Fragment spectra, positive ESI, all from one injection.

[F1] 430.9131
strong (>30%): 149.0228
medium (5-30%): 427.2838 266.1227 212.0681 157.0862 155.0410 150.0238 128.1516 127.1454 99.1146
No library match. No confident formula. Low-mass fragments fit 127.1454 C9H19+, 99.1146 C7H15+. Retention 1.6 min.

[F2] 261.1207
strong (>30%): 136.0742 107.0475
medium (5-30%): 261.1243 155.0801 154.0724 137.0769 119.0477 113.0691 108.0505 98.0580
[M+H]+ of C14H16N2O3; probably cyclo(tyrosyl-prolyl), O=C1NC(Cc2ccc(O)cc2)C(=O)N2CCCC12 or a near isomer. Likely class: Carboxylic acids and derivatives. Confidence 0.87. Retention 2.4 min.
Candidates for C14H16N2O3 [M+H]+, with the chance of each: cyclo(tyrosyl-prolyl), O=C1NC(Cc2ccc(O)cc2)C(=O)N2CCCC12, p=0.87; O=C1NC2CCCN(C2=O)C1Cc1ccc(O)cc1, p=0.04; other, p=0.09
Annotated peaks: 155.0801 = C7H11N2O2+ (C7H6O lost); 136.0742 = C8H10NO+ (C6H7NO2 lost); 119.0477 = C8H7O+ (C6H10N2O2 lost); 113.0691 = C5H9N2O+ (C9H8O2 lost); 107.0475 = C7H7O+ (C7H10N2O2 lost); 98.0580 = C5H8NO+ (C9H9NO2 lost)

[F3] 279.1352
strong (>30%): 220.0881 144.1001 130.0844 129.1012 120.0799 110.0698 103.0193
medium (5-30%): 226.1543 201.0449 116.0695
Best ion formula, uncertain: C11H23N2O4S+. A better scan would help confirm this. Confidence 0.69. Retention 3.6 min.
Annotated peaks: 144.1001 = C7H14NO2+ (C4H9NO2S lost); 130.0844 = C6H12NO2+ (C5H11NO2S lost); 120.0799 = C8H10N+ (C3H13NO4S lost); 116.0695 = C5H10NO2+ (C6H13NO2S lost); 103.0193 = C4H7OS+ (C7H16N2O3 lost)

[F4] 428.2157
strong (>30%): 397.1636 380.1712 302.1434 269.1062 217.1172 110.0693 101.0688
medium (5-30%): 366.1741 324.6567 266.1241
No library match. No confident formula. Low-mass fragments fit 101.0688 C4H9N2O+. Retention 3.6 min.

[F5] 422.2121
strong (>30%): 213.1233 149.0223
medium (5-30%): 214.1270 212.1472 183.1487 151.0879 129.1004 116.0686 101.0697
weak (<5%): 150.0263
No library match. No confident formula. Low-mass fragments fit 116.0686 C5H10NO2+, 101.0697 C4H9N2O+. Retention 3.6 min.

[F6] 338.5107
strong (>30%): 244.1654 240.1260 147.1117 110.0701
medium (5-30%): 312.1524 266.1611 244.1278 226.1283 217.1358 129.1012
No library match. No confident formula. Retention 3.7 min.

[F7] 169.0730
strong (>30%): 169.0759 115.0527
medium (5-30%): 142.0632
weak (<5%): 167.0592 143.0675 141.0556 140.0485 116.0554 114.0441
[M+H]+ of C11H8N2; best candidate, uncertain: Norharman, c1ccc2c(c1)[nH]c1cnccc12. Likely class: Indoles and derivatives. Confidence 0.59. Retention 3.8 min.
Candidates for C11H8N2 [M+H]+, with the chance of each: Norharman, c1ccc2c(c1)[nH]c1cnccc12, p=0.59; 5-Carboline, c1ccc2c(c1)[nH]c1ccncc12, p=0.05; other, p=0.36
Annotated peaks: 169.0759 = C11H9N2+ precursor; 142.0632 = C10H8N+ (HCN lost); 115.0527 = C9H7+ (C2H2N2 lost)

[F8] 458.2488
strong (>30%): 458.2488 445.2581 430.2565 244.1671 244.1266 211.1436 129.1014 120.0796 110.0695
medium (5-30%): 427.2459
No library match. No confident formula. Retention 4.1 min.

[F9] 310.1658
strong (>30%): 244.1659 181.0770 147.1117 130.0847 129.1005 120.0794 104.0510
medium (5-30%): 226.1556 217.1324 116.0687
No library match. No confident formula. Low-mass fragments fit 116.0687 C5H10NO2+. Retention 4.1 min.

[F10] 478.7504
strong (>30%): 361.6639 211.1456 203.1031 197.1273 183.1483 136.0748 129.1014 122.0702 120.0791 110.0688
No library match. No confident formula. Retention 4.1 min.

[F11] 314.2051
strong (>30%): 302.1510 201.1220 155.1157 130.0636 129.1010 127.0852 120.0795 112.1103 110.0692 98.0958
Best ion formula, uncertain: C15H28N3O4+. Confidence 0.59. Retention 4.3 min.
Annotated peaks: 201.1220 = C9H17N2O3+ (C6H11NO lost); 155.1157 = C8H15N2O+ (C7H13NO3 lost); 130.0636 = C9H8N+ (C6H20N2O4 lost); 127.0852 = C6H11N2O+ (C9H17NO3 lost); 120.0795 = C8H10N+ (C7H18N2O4 lost); 112.1103 = C7H14N+; 110.0692 = C5H8N3+; 98.0958 = C6H12N+

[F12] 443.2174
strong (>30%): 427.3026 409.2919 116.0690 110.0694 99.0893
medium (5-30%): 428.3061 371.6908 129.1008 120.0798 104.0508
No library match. No confident formula. Low-mass fragments fit 116.0690 C5H10NO2+, 99.0893 C5H11N2+. Retention 4.3 min.

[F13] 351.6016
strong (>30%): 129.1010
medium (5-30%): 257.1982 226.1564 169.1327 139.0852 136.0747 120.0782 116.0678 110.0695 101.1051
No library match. No confident formula. Low-mass fragments fit 116.0678 C5H10NO2+, 101.1051 C5H13N2+. Retention 4.4 min.

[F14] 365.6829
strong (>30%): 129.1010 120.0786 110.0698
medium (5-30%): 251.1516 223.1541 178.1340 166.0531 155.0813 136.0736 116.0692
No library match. No confident formula. Low-mass fragments fit 116.0692 C5H10NO2+. Retention 4.4 min.

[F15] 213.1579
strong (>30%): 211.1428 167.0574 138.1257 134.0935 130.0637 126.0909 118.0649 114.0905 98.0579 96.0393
Best ion formula, uncertain: C11H21N2O2+. A better scan would help confirm this. Retention 4.4 min.

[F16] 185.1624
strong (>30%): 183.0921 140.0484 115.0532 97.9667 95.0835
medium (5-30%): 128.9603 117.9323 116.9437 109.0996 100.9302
Best ion formula, uncertain: C10H21N2O+. A better scan would help confirm this. Some main peaks are unassigned, so the spectrum may be mixed. Retention 4.4 min.

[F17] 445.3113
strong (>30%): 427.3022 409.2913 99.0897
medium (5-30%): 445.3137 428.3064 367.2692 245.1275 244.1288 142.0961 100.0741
Best ion formula, uncertain: C20H41N6O5+. Another ion of the same compound would help confirm this. Confidence 0.78. Retention 4.5 min.
Annotated peaks: 445.3137 = C20H41N6O5+ precursor; 427.3022 = C20H39N6O4+ (H2O lost); 409.2913 = C20H37N6O3+ (2 H2O lost); 367.2692 = C19H35N4O3+ (CH6N2O2 lost); 142.0961 = C6H12N3O+; 100.0741 = C5H10NO+; 99.0897 = C5H11N2+

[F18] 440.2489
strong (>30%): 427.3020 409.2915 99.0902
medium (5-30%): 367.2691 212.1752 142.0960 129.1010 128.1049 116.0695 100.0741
The ion is C20H34N5O6+. A better scan would help confirm this. Some main peaks are unassigned, so the spectrum may be mixed. Retention 4.5 min.

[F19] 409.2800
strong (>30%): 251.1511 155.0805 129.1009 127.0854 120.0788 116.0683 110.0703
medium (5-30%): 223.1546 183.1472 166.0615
Best ion formula, uncertain: C21H37N4O4+. Another ion of the same compound would help confirm this. Confidence 0.52. Retention 4.5 min.
Annotated peaks: 183.1472 = C10H19N2O+; 155.0805 = C7H11N2O2+; 127.0854 = C6H11N2O+; 120.0788 = C8H10N+; 110.0703 = C5H8N3+

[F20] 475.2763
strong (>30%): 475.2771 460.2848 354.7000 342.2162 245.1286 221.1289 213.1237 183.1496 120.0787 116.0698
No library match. No confident formula. Low-mass fragments fit 116.0698 C5H10NO2+. Retention 4.6 min.

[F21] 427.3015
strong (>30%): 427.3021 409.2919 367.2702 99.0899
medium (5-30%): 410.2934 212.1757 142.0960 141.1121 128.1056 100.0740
[M+H]+ of C20H38N6O4; probably leupeptin, CC(=O)NC(CC(C)C)C(=O)NC(CC(C)C)C(=O)NC(C=O)CCCNC(=N)N or a near isomer. Likely class: Carboxylic acids and derivatives. Confidence 0.79. Retention 4.6 min.
Candidates for C20H38N6O4 [M+H]+, with the chance of each: leupeptin, CC(=O)NC(CC(C)C)C(=O)NC(CC(C)C)C(=O)NC(C=O)CCCNC(=N)N, p=0.24; Acetyl-leucyl-isoleucyl-argininal, CCC(C)C(NC(=O)C(CC(C)C)NC(C)=O)C(=O)NC(C=O)CCCNC(=N)N, p=0.03; other, p=0.73
Annotated peaks: 427.3021 = C20H39N6O4+ precursor; 409.2919 = C20H37N6O3+ (H2O lost); 367.2702 = C19H35N4O3+ (CH4N2O lost); 142.0960 = C6H12N3O+; 141.1121 = C6H13N4+; 128.1056 = C7H14NO+; 100.0740 = C5H10NO+; 99.0899 = C5H11N2+

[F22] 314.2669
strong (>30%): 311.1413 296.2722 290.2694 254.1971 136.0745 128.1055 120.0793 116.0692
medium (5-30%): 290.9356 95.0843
Best ion formula, uncertain: C18H36NO3+. Retention 4.7 min.

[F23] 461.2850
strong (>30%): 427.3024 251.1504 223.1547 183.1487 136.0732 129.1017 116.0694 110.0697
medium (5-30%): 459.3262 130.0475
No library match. No confident formula. Low-mass fragments fit 116.0694 C5H10NO2+. Retention 4.8 min.

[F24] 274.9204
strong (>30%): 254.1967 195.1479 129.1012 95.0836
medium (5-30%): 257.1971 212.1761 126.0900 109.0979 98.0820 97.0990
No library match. No confident formula. Retention 4.8 min.

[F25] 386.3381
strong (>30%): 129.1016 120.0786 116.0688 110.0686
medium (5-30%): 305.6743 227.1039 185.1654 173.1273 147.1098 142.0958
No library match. No confident formula. Low-mass fragments fit 147.1098 C6H15N2O2+, 116.0688 C5H10NO2+. Retention 4.8 min.

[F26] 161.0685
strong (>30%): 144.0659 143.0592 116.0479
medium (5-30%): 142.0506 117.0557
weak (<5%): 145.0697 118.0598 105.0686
Best ion formula, uncertain: C7H10N2NaO+. Another ion of the same compound would help confirm this. Retention 4.8 min.

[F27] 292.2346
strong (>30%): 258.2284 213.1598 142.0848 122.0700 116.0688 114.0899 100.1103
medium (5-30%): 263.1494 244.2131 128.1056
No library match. No confident formula. Low-mass fragments fit 100.1103 C6H14N+. Retention 4.8 min.

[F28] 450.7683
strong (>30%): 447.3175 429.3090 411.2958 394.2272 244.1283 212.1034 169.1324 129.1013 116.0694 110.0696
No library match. No confident formula. Low-mass fragments fit 116.0694 C5H10NO2+. Retention 4.9 min.

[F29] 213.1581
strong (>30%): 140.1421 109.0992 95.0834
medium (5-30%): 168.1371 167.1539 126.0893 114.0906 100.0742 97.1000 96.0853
Ion C11H21N2O2+, likely [M+H]+ of C11H20N2O2; structure open. Likely class: Carboxylic acids and derivatives. A better scan would help confirm this. Confidence 0.88. Retention 4.9 min.
Candidates for C11H20N2O2 [M+H]+, with the chance of each: CCCCCC(=O)NC1CCCNC1=O (in silico), p=0.12; 3-methyl-N-(2-oxopiperidin-3-yl)pentanamide, CCC(C)CC(=O)NC1CCCNC1=O, p=0.04; 2-ethyl-N-(2-oxopiperidin-3-yl)butanamide, CCC(CC)C(=O)NC1CCCNC1=O, p=0.04; 4-methyl-N-(2-oxopiperidin-3-yl)pentanamide, CC(C)CCC(=O)NC1CCCNC1=O, p=0.04; CC(C)C(C)C(=O)NC1CCCNC1=O (in silico), p=0.03; other, p=0.73
Annotated peaks: 168.1371 = C10H18NO+ (CH3NO lost); 167.1539 = C10H19N2+ (CH2O2 lost); 140.1421 = C9H18N+ (C2H3NO2 lost); 126.0893 = C7H12NO+ (C4H9NO lost); 114.0906 = C6H12NO+ (C5H9NO lost); 109.0992 = C8H13+ (C3H8N2O2 lost); 100.0742 = C5H10NO+ (C6H11NO lost); 97.1000 = C7H13+ (C4H8N2O2 lost); 95.0834 = C7H11+ (C4H10N2O2 lost)

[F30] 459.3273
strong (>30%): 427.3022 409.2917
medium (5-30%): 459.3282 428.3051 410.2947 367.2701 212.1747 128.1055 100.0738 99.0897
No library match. Tentative formulas, best first: C21H43N6O5+ 0.16. Mass differences fit CH4O to 427.3022. Low-mass fragments fit 99.0897 C5H11N2+. Retention 4.9 min.

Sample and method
Organism or sample type: Xenorhabdus
Instrument: impact
Preparation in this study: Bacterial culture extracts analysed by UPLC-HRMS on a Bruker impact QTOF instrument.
Data set: Xenorhabdus Photorhabdus GoetheUni
Repository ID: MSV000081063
